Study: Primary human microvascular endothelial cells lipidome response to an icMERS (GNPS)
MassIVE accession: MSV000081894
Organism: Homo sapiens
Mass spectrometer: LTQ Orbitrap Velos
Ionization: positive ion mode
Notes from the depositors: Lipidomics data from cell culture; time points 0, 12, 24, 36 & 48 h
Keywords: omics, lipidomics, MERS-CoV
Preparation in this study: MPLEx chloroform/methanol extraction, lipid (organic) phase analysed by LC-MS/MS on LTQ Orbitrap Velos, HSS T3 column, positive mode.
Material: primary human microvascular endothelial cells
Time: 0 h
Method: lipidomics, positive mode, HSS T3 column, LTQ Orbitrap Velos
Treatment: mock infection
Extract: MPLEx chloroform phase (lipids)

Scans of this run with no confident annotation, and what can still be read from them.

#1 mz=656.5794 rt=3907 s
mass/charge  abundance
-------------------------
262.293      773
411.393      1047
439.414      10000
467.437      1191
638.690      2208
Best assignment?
Best ion formula, uncertain: C39H78NO6+.

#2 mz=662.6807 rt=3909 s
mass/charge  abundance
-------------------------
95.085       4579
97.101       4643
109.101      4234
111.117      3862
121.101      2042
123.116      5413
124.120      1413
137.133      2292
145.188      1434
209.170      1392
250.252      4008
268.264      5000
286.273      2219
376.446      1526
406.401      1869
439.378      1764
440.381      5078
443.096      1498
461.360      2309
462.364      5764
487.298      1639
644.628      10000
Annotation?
By mass alone: 123.116 C9H15+, 97.101 C7H13+, 95.085 C7H11+. No confident formula. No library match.

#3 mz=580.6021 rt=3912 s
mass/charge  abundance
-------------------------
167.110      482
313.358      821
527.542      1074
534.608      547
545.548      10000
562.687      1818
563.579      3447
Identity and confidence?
Best ion formula, uncertain: C38H78NO2+. A better scan would help confirm this.

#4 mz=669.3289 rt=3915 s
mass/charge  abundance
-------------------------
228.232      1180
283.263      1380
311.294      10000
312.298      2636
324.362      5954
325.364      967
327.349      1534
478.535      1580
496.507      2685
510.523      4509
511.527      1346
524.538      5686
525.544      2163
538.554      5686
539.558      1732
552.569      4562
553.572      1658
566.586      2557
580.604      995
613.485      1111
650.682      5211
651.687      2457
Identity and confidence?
Best ion formula, uncertain: C34H55O9P2+. The call may need more than this one scan.

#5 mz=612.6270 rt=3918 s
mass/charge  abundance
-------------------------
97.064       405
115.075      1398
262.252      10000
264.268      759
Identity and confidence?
Candidate ion formulas, none certain: C39H82NO3+ 0.83. If C39H82NO3+: peaks explained: 264.268 C18H34N+, 262.252 C18H32N+, 115.075 C6H11O2+, 97.064 C6H9O+. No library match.

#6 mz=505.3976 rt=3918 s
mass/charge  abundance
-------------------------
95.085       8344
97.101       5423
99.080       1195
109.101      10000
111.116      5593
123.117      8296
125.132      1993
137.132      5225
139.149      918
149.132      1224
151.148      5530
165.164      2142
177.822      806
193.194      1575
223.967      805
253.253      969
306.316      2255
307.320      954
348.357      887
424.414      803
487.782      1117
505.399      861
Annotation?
Candidate ion formulas, none certain: C30H53N2O4+ 0.65. The first would be C30H52N2O4 as [M+H]+. If C30H53N2O4+: fragments: 123.117 C9H15+, 109.101 C8H13+, 95.085 C7H11+. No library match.

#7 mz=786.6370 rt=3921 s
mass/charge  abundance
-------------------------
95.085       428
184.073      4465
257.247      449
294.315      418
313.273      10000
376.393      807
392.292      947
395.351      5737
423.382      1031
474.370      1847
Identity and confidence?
Fragment formulas: 474.370 C26H53NO4P+, 423.382 C27H51O3+, 395.351 C25H47O3+, 376.393 C26H50N+, 313.273 C19H37O3+, 184.073 C5H15NO4P+. Tentatively the lipid PE O-40:2 (C45H88NO7P, [M+H]+). (p = 0.54)

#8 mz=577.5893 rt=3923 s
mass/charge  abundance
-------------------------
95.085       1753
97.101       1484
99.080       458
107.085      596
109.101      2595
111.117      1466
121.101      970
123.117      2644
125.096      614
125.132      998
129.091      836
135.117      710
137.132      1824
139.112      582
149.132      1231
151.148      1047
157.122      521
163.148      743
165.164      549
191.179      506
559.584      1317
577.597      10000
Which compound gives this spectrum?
Candidate ion formulas, none certain: C39H77O2+ 0.82. The first would be C39H76O2 as [M+H]+. If C39H77O2+: assigned ions: 137.132 C10H17+, 123.117 C9H15+, 109.101 C8H13+. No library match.
